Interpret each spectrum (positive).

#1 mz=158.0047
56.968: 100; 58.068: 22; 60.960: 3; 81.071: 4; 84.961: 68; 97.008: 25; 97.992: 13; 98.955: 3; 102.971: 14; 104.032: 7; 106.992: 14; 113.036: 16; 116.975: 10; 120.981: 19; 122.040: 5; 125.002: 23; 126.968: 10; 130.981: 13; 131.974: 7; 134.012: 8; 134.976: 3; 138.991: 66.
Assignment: Likely calcium adduct ion: CaC8H6O+. Elutes at 2.1 min.

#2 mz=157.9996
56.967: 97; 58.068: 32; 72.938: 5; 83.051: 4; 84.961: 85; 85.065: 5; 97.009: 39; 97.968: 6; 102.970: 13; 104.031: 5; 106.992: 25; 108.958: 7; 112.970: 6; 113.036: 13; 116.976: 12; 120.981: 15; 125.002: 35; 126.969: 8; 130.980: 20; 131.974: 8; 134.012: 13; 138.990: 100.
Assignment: Likely calcium adduct ion: CaC6H7ONa+. Elutes at 3.1 min.

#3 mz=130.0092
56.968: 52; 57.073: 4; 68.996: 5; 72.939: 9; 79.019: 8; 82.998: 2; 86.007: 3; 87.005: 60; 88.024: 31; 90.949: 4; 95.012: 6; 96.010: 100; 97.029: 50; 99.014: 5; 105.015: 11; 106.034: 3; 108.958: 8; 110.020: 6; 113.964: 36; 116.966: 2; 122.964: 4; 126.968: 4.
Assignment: Mass differences fit HNCO to 87.005. By mass alone: 97.029 C5H5O2+. Formula: undetermined. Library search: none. Elutes at 3.3 min.

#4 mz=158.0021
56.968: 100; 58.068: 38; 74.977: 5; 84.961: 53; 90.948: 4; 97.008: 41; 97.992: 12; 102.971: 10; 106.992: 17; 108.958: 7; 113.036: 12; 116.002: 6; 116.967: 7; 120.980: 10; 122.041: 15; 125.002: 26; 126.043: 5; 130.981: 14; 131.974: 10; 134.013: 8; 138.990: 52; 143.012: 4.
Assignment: Likely calcium adduct ion: CaC8H6O+. Elutes at 4.1 min.

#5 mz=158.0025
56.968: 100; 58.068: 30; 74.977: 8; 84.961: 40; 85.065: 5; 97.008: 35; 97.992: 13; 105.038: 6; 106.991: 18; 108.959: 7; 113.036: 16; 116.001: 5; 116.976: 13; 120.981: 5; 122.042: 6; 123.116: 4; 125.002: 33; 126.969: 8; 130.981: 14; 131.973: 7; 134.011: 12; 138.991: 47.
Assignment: Likely calcium adduct ion: CaC6H4N3+. Elutes at 4.2 min.

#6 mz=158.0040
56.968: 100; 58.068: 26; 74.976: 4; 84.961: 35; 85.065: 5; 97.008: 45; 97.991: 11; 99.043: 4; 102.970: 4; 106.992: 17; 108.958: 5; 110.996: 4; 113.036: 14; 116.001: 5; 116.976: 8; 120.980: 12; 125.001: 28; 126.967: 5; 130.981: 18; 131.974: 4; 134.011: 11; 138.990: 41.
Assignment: Likely calcium adduct ion: CaC8H6O+. Elutes at 4.2 min.

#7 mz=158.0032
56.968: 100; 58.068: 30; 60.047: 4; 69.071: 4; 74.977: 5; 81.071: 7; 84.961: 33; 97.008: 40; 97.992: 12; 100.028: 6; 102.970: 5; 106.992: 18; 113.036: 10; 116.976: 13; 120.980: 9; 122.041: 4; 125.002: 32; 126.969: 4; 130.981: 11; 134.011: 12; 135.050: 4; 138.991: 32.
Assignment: Likely calcium adduct ion: CaC8H6O+. Elutes at 4.3 min.

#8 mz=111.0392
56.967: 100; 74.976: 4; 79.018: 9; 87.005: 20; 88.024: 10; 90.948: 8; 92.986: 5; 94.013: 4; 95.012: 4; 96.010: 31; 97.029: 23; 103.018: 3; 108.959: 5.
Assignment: Formula: undetermined. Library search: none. Elutes at 4.8 min.

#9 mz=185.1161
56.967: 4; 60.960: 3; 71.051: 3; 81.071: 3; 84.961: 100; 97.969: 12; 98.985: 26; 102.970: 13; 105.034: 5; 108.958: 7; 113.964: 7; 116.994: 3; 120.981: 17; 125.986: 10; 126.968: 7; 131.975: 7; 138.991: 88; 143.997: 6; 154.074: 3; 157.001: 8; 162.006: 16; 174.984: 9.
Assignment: Best ion formula, uncertain: C10H17O3+. The call may need more than this one scan. Much of the strong signal is not assigned to this ion. Elutes at 5.7 min.

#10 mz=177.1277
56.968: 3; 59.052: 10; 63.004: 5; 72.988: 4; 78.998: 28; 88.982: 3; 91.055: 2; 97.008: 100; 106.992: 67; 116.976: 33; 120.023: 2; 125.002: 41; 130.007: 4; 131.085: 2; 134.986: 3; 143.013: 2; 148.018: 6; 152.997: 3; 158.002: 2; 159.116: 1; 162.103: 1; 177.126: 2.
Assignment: Best ion formula, uncertain: C12H17O+. The call may need more than this one scan. Much of the strong signal is not assigned to this ion. Elutes at 5.9 min.

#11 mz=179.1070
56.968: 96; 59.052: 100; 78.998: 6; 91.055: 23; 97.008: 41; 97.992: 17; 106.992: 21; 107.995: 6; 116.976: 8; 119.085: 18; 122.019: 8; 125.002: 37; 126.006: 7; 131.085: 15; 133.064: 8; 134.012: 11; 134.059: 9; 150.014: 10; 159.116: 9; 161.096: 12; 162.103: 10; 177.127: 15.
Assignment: Likely formula C11H14O2 ([M+H]+, ion C11H15O2+). Much of the strong signal is not assigned to this ion. Elutes at 5.9 min.

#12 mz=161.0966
56.968: 7; 82.015: 8; 84.961: 53; 91.055: 13 [C7H7+ loss of C4H6O]; 96.034: 4; 97.008: 8; 102.971: 8; 105.070: 15 [C8H9+ loss of C3H4O]; 106.034: 11; 114.044: 5; 117.048: 5; 118.037: 10; 120.023: 4; 120.980: 9; 128.059: 4; 131.085: 6 [C10H11+ loss of CH2O]; 133.064: 100 [C9H9O+ loss of C2H4]; 134.068: 8; 138.991: 57; 140.029: 4; 157.001: 5; 161.095: 18 [precursor].
Assignment: Best ion formula, uncertain: C11H13O+. Elutes at 6.0 min.

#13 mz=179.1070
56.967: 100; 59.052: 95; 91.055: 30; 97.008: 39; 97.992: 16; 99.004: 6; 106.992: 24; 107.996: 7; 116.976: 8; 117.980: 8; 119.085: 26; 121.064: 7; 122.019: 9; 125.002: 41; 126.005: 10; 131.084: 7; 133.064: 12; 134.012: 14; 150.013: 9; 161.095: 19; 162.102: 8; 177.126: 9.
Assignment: Likely formula C11H14O2 ([M+H]+, ion C11H15O2+). Much of the strong signal is not assigned to this ion. Elutes at 6.0 min.

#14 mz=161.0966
56.968: 7; 57.073: 3; 60.960: 4; 84.961: 38; 88.024: 4; 91.055: 8 [C7H7+ loss of C4H6O]; 97.029: 7; 100.026: 4; 102.970: 6; 105.039: 10; 106.034: 10; 114.044: 8; 118.037: 9; 120.023: 5; 120.980: 9; 131.085: 4 [C10H11+ loss of CH2O]; 133.064: 100 [C9H9O+ loss of C2H4]; 134.068: 6; 138.033: 5; 138.991: 38; 157.001: 4; 161.095: 12 [precursor].
Assignment: Best ion formula, uncertain: C11H13O+. Elutes at 6.1 min.

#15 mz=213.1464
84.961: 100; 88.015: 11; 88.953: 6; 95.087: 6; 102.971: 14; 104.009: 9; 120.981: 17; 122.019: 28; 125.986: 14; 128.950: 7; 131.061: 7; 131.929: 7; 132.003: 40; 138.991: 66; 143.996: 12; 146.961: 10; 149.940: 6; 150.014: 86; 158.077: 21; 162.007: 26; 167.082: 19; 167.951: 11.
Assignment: Best ion formula, uncertain: C12H21O3+. The call may need more than this one scan. Much of the strong signal is not assigned to this ion. Elutes at 6.6 min.

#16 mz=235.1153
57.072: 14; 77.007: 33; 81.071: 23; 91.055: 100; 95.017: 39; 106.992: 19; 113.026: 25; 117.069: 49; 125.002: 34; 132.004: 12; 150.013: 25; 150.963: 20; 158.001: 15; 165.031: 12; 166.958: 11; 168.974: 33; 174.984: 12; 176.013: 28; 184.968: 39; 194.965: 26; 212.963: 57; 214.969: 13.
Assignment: Best ion formula, uncertain: C14H19OS+. Much of the strong signal is not assigned to this ion. Elutes at 6.6 min.

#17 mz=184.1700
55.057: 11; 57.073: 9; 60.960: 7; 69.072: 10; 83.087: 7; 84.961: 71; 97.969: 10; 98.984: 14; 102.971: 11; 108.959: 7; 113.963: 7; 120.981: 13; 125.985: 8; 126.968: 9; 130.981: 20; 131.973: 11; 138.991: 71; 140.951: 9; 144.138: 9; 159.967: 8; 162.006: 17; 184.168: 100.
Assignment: Best ion formula, uncertain: C11H22NO+. Much of the strong signal is not assigned to this ion. Elutes at 6.7 min.

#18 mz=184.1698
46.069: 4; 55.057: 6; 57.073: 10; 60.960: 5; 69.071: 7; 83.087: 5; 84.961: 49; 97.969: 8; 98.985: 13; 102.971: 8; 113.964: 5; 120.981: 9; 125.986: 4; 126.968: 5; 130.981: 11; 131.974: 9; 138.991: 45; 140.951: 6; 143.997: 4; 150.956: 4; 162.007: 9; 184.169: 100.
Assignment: Best ion formula, uncertain: C11H22NO+. Much of the strong signal is not assigned to this ion. Elutes at 6.8 min.

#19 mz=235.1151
57.073: 9; 77.007: 30 [C2H5OS+]; 81.071: 21 [C6H9+]; 91.055: 100 [C7H7+]; 95.017: 54; 106.992: 8; 113.027: 35; 117.070: 71 [C9H9+]; 118.073: 6; 125.002: 17; 132.003: 7; 150.014: 10; 157.101: 6 [C12H13+ loss of C2H6OS]; 158.002: 11; 165.033: 12; 168.973: 22; 176.012: 12; 184.969: 16; 194.954: 10; 207.080: 6; 212.964: 29; 235.114: 6 [precursor].
Assignment: Best ion formula, uncertain: C14H19OS+. Elutes at 6.8 min.

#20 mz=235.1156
57.073: 4; 67.056: 4; 77.007: 24 [C2H5OS+]; 81.071: 13 [C6H9+]; 91.055: 100 [C7H7+]; 95.017: 44; 107.960: 4; 113.026: 25; 115.054: 4; 117.070: 43 [C9H9+]; 118.073: 5; 125.003: 6; 150.013: 7; 150.962: 4; 158.001: 6; 159.116: 4; 168.973: 8; 174.985: 5; 176.013: 5; 184.968: 9; 194.965: 9; 212.963: 14.
Assignment: Best ion formula, uncertain: C14H19OS+. Elutes at 6.8 min.

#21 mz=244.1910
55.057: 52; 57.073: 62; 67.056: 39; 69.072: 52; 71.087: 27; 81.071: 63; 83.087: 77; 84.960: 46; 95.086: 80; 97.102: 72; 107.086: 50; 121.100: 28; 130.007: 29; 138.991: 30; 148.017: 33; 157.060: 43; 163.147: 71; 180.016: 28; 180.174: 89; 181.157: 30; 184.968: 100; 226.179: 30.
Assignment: Likely formula C13H25NO3 ([M+H]+, ion C13H26NO3+). Much of the strong signal is not assigned to this ion. Elutes at 6.9 min.

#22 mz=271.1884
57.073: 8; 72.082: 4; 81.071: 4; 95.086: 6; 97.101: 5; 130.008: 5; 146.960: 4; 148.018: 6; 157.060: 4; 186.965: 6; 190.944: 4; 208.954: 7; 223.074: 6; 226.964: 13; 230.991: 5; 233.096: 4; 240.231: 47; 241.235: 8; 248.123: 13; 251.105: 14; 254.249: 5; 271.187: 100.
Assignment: By mass alone: 97.101 C7H13+, 95.086 C7H11+, 72.082 C4H10N+. Formula: undetermined. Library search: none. Elutes at 7.2 min.

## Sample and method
Organism or sample type: Taonia atomaria
Acquired on: LCMS-qTOF
Preparation in this study: Algal surface extracted for 5 s in methanol; analysed by LC-qTOF mass spectrometry.
Study design: Surface metabolites of the brown alga Taonia atomaria were extracted by a brief methanol dip as part of the EMBRC-France EMPREINTES project.
Run details: extract: methanol, 5 s surface dip; material: algal surface extract
Title: Taonia atomaria EMPREINTES project
Accession: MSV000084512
